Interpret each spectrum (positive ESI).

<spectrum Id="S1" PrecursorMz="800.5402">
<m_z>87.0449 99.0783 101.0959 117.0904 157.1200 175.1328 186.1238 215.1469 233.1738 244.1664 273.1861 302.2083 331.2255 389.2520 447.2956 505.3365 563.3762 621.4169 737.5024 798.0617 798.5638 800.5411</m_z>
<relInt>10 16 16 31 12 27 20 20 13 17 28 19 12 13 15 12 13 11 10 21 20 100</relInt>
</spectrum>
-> Ion formula probably C43H79NO10P+. This scan alone may not settle the call. Confidence 0.70. Retention 8.8 min.
Annotated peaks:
- m/z 87.0449 C4H7O2+
- m/z 101.0959 C6H13O+
- m/z 117.0904 C6H13O2+
- m/z 175.1328 C9H19O3+
- m/z 233.1738 C12H25O4+
- m/z 273.1861 C18H25O2+
- m/z 331.2255 C21H31O3+
- m/z 389.2520 C20H37O7+
- m/z 621.4169 C35H60NO6P+•
- m/z 800.5411 precursor

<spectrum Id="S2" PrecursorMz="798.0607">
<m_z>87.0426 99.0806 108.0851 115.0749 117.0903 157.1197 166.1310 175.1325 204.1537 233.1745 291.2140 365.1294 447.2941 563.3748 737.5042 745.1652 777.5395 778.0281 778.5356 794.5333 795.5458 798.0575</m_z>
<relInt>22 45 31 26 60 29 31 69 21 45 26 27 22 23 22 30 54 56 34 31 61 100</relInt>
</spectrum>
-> Fragments with one fitting formula: 99.0806 C6H11O+. No confident formula. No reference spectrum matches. Retention 8.9 min.

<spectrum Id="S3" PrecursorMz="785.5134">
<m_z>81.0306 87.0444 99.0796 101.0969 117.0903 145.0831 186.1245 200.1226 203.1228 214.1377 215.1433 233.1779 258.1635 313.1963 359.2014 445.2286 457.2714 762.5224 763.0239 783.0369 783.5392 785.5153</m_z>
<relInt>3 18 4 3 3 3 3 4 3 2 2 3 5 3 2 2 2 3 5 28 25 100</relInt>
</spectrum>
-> Fragments with one fitting formula: 101.0969 C6H13O+, 87.0444 C4H7O2+. No confident formula. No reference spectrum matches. Retention 8.9 min.

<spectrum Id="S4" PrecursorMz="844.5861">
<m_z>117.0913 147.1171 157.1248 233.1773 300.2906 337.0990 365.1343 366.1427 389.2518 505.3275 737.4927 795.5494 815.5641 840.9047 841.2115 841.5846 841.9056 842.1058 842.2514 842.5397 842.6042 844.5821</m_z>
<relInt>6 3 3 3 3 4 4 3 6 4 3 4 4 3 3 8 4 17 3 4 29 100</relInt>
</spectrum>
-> Fragments with one fitting formula: 147.1171 C11H15+, 117.0913 C6H13O2+. No confident formula. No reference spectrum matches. Retention 8.9 min.

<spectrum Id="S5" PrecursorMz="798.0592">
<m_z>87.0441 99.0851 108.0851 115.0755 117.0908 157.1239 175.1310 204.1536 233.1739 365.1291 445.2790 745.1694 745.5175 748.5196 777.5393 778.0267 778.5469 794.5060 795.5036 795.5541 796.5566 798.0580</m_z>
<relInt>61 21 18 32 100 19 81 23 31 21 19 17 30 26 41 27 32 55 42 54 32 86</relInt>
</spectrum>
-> Fragments with one fitting formula: 115.0755 C6H11O2+, 87.0441 C4H7O2+. No confident formula. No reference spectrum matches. Retention 8.9 min.

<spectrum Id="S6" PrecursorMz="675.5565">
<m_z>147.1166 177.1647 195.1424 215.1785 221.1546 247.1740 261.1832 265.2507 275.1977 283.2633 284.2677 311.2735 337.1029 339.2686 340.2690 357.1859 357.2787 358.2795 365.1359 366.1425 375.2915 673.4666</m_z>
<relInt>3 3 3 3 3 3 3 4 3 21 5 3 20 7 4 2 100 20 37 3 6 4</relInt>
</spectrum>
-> Ion formula probably C42H75O6+. Confidence 0.68. Retention 8.9 min.
Annotated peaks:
- m/z 283.2633 C18H35O2+
- m/z 339.2686 C24H35O+
- m/z 357.2787 C24H37O2+
Ranked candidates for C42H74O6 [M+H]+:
- CCCCCCC(O)CCCCCCCCCCC(=O)OC1CCC2(C)C(CCC3C2CC(O)C2(C)C(C(C)CCC(=O)O)CCC32)C1 (in silico) (0.07)
- CCCCCCC(O)CCCCCCCCCCC(=O)OC1CCC2(C)C(C1)CC(O)C1C2CCC2(C)C(C(C)CCC(=O)O)CCC12 (in silico) (0.04)
- something else (0.89)

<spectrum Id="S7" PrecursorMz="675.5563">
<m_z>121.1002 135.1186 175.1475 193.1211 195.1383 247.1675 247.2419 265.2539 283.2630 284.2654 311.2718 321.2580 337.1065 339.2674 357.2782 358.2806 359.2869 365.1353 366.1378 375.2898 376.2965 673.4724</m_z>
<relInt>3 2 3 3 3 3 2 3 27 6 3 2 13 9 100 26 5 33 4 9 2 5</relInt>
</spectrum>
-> Ion formula probably C42H75O6+. Confidence 0.68. Retention 8.9 min.
Annotated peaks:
- m/z 283.2630 C18H35O2+
- m/z 339.2674 C24H35O+
- m/z 357.2782 C24H37O2+
- m/z 375.2898 C24H39O3+
Ranked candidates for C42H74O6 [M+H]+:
- CCCCCCC(O)CCCCCCCCCCC(=O)OC1CCC2(C)C(CCC3C2CC(O)C2(C)C(C(C)CCC(=O)O)CCC32)C1 (in silico) (0.07)
- CCCCCCC(O)CCCCCCCCCCC(=O)OC1CCC2(C)C(C1)CC(O)C1C2CCC2(C)C(C(C)CCC(=O)O)CCC12 (in silico) (0.04)
- something else (0.89)

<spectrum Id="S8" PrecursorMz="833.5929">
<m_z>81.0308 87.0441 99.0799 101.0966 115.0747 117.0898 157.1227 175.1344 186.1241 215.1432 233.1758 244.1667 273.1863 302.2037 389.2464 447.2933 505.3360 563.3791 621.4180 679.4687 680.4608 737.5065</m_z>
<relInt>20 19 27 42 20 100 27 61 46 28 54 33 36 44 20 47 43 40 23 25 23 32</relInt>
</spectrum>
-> Fragments with one fitting formula: 157.1227 C9H17O2+, 101.0966 C6H13O+, 87.0441 C4H7O2+. No confident formula. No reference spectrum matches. Retention 8.9 min.

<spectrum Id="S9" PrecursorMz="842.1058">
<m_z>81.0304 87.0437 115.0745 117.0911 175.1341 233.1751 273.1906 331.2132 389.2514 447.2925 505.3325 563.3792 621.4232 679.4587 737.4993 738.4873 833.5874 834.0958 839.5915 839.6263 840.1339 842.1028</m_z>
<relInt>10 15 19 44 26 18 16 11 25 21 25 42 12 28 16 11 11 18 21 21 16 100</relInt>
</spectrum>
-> Fragments with one fitting formula: 117.0911 C6H13O2+, 87.0437 C4H7O2+. No confident formula. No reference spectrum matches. Retention 8.9 min.

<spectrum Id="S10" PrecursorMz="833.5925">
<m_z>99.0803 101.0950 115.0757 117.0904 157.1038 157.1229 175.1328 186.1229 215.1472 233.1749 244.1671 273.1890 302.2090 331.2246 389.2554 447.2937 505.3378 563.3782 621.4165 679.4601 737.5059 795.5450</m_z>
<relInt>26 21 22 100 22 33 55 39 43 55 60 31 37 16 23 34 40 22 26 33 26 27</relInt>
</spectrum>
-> Fragments with one fitting formula: 157.1229 C9H17O2+, 115.0757 C6H11O2+. No confident formula. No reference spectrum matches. Retention 8.9 min.

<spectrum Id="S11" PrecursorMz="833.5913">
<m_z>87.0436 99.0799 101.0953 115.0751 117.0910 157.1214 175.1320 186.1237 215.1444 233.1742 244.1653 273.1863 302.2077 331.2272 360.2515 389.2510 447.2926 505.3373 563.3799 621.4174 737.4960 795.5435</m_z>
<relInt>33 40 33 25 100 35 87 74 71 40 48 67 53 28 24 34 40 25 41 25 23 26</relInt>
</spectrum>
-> Fragments with one fitting formula: 117.0910 C6H13O2+, 87.0436 C4H7O2+. No confident formula. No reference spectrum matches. Retention 8.9 min.

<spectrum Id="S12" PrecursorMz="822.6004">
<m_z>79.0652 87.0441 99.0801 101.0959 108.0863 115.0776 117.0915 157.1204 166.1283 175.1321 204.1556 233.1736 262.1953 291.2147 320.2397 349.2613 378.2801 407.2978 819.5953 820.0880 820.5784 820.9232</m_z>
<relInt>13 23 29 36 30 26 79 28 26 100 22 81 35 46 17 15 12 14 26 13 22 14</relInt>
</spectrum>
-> Fragments with one fitting formula: 117.0915 C6H13O2+, 87.0441 C4H7O2+. No confident formula. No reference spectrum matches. Retention 8.9 min.

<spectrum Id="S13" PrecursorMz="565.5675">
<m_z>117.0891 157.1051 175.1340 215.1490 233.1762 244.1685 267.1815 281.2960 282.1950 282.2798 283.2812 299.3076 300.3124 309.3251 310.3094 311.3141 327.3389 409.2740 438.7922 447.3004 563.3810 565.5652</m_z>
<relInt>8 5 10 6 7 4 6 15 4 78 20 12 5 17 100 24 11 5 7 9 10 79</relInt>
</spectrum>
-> Likely N-[2-(hexadecanoylamino)ethyl]octadecanamide, CCCCCCCCCCCCCCCCCC(=O)NCCNC(=O)CCCCCCCCCCCCCCC or a close isomer (C36H72N2O2, [M+H]+). Class: Fatty Acyls. This scan alone may not settle the call. Confidence 0.71. Retention 8.9 min.
Annotated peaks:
- m/z 281.2960 C18H37N2+
- m/z 282.2798 C18H36NO+
- m/z 309.3251 C20H41N2+
- m/z 310.3094 C20H40NO+
- m/z 565.5652 precursor
Ranked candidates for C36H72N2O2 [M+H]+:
- N-[2-(hexadecanoylamino)ethyl]octadecanamide, CCCCCCCCCCCCCCCCCC(=O)NCCNC(=O)CCCCCCCCCCCCCCC (0.71)
- something else (0.29)

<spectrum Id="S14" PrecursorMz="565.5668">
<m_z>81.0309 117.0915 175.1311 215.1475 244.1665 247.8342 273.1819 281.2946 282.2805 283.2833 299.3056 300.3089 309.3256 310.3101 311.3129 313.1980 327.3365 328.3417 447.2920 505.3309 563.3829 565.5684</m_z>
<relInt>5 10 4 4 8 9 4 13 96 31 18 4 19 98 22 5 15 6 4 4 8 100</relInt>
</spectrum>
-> Likely N-[2-(hexadecanoylamino)ethyl]octadecanamide, CCCCCCCCCCCCCCCCCC(=O)NCCNC(=O)CCCCCCCCCCCCCCC or a close isomer (C36H72N2O2, [M+H]+). Class: Fatty Acyls. This scan alone may not settle the call. Confidence 0.71. Retention 9.0 min.
Annotated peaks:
- m/z 117.0915 C6H13O2+
- m/z 281.2946 C18H37N2+
- m/z 299.3056 C18H39N2O+
- m/z 309.3256 C20H41N2+
- m/z 310.3101 C20H40NO+
- m/z 327.3365 C20H43N2O+
- m/z 565.5684 precursor
Ranked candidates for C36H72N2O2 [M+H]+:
- N-[2-(hexadecanoylamino)ethyl]octadecanamide, CCCCCCCCCCCCCCCCCC(=O)NCCNC(=O)CCCCCCCCCCCCCCC (0.71)
- something else (0.29)

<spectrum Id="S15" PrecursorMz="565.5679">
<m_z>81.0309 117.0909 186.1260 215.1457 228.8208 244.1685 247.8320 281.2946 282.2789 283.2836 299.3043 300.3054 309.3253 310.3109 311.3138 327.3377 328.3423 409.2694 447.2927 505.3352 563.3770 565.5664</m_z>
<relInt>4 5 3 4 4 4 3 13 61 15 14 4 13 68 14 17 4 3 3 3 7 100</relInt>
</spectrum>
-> Likely N-[2-(hexadecanoylamino)ethyl]octadecanamide, CCCCCCCCCCCCCCCCCC(=O)NCCNC(=O)CCCCCCCCCCCCCCC or a close isomer (C36H72N2O2, [M+H]+). Confidence 0.71. Retention 9.0 min.
Annotated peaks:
- m/z 117.0909 C6H13O2+
- m/z 281.2946 C18H37N2+
- m/z 282.2789 C18H36NO+
- m/z 299.3043 C18H39N2O+
- m/z 309.3253 C20H41N2+
- m/z 310.3109 C20H40NO+
- m/z 327.3377 C20H43N2O+
- m/z 565.5664 precursor
Ranked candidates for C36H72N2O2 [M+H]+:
- N-[2-(hexadecanoylamino)ethyl]octadecanamide, CCCCCCCCCCCCCCCCCC(=O)NCCNC(=O)CCCCCCCCCCCCCCC (0.71)
- something else (0.29)

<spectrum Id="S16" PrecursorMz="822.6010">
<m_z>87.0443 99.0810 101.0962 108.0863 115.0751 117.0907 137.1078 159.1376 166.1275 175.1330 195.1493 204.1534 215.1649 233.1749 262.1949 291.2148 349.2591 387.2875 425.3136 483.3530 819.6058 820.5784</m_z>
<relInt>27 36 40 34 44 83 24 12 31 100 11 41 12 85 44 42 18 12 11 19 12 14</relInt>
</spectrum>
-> Fragments with one fitting formula: 137.1078 C8H13N2+, 101.0962 C6H13O+, 99.0810 C6H11O+, 87.0443 C4H7O2+. No confident formula. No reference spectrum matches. Retention 9.0 min.

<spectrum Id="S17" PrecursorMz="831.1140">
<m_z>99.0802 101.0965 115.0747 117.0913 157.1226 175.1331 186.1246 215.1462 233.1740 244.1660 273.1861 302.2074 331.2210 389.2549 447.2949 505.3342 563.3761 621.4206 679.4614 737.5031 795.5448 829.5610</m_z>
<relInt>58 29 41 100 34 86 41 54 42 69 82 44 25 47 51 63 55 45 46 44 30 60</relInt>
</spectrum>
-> Fragments with one fitting formula: 157.1226 C9H17O2+, 117.0913 C6H13O2+, 101.0965 C6H13O+. No confident formula. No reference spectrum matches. Retention 9.0 min.

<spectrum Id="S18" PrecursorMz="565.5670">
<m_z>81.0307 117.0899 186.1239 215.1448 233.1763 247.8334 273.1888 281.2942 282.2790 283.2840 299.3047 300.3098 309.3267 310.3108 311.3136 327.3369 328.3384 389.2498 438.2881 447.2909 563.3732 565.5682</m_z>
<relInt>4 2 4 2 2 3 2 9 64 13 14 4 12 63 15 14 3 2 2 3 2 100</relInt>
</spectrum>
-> Likely N-[2-(hexadecanoylamino)ethyl]octadecanamide, CCCCCCCCCCCCCCCCCC(=O)NCCNC(=O)CCCCCCCCCCCCCCC or a close isomer (C36H72N2O2, [M+H]+). Confidence 0.72. Retention 9.0 min.
Annotated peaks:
- m/z 281.2942 C18H37N2+
- m/z 282.2790 C18H36NO+
- m/z 299.3047 C18H39N2O+
- m/z 309.3267 C20H41N2+
- m/z 310.3108 C20H40NO+
- m/z 327.3369 C20H43N2O+
- m/z 565.5682 precursor
Ranked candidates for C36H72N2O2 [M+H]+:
- N-[2-(hexadecanoylamino)ethyl]octadecanamide, CCCCCCCCCCCCCCCCCC(=O)NCCNC(=O)CCCCCCCCCCCCCCC (0.72)
- something else (0.28)

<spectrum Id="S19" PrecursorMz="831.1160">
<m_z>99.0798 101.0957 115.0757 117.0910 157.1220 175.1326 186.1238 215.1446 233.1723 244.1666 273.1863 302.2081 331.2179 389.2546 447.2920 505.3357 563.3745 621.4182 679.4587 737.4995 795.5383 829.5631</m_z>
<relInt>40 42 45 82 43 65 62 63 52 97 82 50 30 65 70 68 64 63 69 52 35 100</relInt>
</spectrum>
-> Fragments with one fitting formula: 117.0910 C6H13O2+, 115.0757 C6H11O2+. No confident formula. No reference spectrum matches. Retention 9.0 min.

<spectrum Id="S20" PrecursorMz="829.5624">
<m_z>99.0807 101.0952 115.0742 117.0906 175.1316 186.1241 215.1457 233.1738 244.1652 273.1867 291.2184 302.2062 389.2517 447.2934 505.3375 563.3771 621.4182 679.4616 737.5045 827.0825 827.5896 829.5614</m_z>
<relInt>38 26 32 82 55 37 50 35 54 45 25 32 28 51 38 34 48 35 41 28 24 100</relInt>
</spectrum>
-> Fragments with one fitting formula: 99.0807 C6H11O+. No confident formula. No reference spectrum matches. Retention 9.0 min.

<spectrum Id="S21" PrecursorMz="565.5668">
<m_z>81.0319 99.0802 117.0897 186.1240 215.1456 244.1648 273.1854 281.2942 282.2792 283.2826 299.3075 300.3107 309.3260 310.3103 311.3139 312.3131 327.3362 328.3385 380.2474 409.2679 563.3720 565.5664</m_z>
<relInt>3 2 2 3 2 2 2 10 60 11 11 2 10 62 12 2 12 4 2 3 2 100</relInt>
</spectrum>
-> Likely N-[2-(hexadecanoylamino)ethyl]octadecanamide, CCCCCCCCCCCCCCCCCC(=O)NCCNC(=O)CCCCCCCCCCCCCCC or a close isomer (C36H72N2O2, [M+H]+). Confidence 0.72. Retention 9.0 min.
Annotated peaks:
- m/z 281.2942 C18H37N2+
- m/z 282.2792 C18H36NO+
- m/z 309.3260 C20H41N2+
- m/z 310.3103 C20H40NO+
- m/z 327.3362 C20H43N2O+
- m/z 565.5664 precursor
Ranked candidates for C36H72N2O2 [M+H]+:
- N-[2-(hexadecanoylamino)ethyl]octadecanamide, CCCCCCCCCCCCCCCCCC(=O)NCCNC(=O)CCCCCCCCCCCCCCC (0.72)
- something else (0.28)

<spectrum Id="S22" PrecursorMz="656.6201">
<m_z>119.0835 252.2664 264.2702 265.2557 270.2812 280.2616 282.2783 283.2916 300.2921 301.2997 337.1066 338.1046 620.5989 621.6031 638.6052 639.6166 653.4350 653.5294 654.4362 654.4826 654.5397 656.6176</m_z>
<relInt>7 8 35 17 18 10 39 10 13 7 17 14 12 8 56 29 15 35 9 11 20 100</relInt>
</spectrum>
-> Likely formula C40H81NO5 ([M+H]+, ion C40H82NO5+). Retention 9.0 min.

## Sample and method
Source: Homo sapiens
MS platform: maXis
Study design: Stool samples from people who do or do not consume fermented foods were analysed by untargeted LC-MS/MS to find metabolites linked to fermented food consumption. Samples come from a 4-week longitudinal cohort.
This injection: material: feces
Dataset: Danone fermentation study
Tags: fecal, fermentation, fermented foods
